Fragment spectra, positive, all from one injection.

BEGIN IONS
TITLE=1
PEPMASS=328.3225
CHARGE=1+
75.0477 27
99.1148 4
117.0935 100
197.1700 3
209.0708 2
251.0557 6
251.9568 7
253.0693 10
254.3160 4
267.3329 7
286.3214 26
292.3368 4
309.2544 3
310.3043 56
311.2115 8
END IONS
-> Best ion formula, uncertain: C20H42NO2+. Much of the strong signal is not assigned to this ion. RT = 447 s

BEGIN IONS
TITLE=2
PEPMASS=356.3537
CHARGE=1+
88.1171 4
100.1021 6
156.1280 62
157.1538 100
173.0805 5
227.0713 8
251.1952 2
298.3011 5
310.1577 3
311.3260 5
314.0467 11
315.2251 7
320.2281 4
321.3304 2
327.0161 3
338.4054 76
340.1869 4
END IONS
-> Ion formula C22H46NO2+; adduct and structure open. Much of the strong signal is not assigned to this ion. RT = 449 s

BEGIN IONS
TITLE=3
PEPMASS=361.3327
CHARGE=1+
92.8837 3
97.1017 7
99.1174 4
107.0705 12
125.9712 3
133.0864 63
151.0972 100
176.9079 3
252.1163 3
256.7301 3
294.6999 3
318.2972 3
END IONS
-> [M+H]+ of C21H44O4; a weak lead is 2-[2-(2-pentadecoxyethoxy)ethoxy]ethanol, CCCCCCCCCCCCCCCOCCOCCOCCO or something close to it. Class: Organooxygen compounds. Confidence 0.52. RT = 433 s.
Peak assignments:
- 97.1017 = C7H13+
- 107.0705 = C4H11O3+
- 151.0972 = C6H15O4+
Ranked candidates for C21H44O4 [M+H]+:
- 2-[2-(2-pentadecoxyethoxy)ethoxy]ethanol, CCCCCCCCCCCCCCCOCCOCCOCCO (40%)
- other (60%)

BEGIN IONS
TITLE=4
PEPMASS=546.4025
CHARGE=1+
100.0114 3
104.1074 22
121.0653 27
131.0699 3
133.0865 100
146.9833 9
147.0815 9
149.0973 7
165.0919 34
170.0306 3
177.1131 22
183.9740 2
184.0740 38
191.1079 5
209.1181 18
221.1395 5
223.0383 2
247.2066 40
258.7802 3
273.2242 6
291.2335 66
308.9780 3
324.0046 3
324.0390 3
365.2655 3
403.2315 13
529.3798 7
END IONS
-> Ranked ion formulas (unconfirmed): C29H56NO8+ (score 0.86, explains 81%). Under C29H56NO8+: fragments: 291.2335 C19H31O2+, 247.2066 C17H27O+, 209.1181 C12H17O3+, 191.1079 C12H15O2+, 165.0919 C10H13O2+, 149.0973 C10H13O+, 147.0815 C10H11O+, 121.0653 C8H9O+. RT = 465 s

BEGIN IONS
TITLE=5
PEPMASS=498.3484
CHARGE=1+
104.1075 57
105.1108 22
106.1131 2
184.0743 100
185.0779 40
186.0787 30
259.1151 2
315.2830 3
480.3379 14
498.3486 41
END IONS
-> Best ion formula, uncertain: C24H51NO7P+. The selected precursor is its M+2 isotope peak. Confidence 0.85. RT = 462 s

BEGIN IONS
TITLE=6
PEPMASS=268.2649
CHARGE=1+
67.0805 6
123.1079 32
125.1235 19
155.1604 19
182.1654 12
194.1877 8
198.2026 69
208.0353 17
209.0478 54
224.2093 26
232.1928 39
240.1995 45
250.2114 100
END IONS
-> Best ion formula, uncertain: C17H34NO+. This scan alone may not settle the call. Much of the strong signal is not assigned to this ion. RT = 437 s

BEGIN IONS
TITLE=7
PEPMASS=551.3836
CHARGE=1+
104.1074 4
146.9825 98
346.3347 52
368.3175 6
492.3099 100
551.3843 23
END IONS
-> Best ion formula, uncertain: C32H52N2NaO4+. Another ion of the same compound would help confirm this. Confidence 0.58. RT = 455 s.
Peak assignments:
- 346.3347 = C23H42N2+•
- 368.3175 = C22H42NO3+
- 492.3099 = C29H43NNaO4+ loss of C3H9N
- 551.3843 = precursor

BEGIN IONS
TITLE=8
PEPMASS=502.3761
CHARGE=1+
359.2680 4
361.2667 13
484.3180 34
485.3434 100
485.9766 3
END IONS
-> Best ion formula, uncertain: C27H52NO7+. This scan alone may not settle the call. RT = 424 s

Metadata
Organism: Homo sapiens
Instrument: LTQ Orbitrap Velos
Treatment: viral protein orf10 plasmid
Time: 48 h
Strain: HEK293T
Material: cells
Study: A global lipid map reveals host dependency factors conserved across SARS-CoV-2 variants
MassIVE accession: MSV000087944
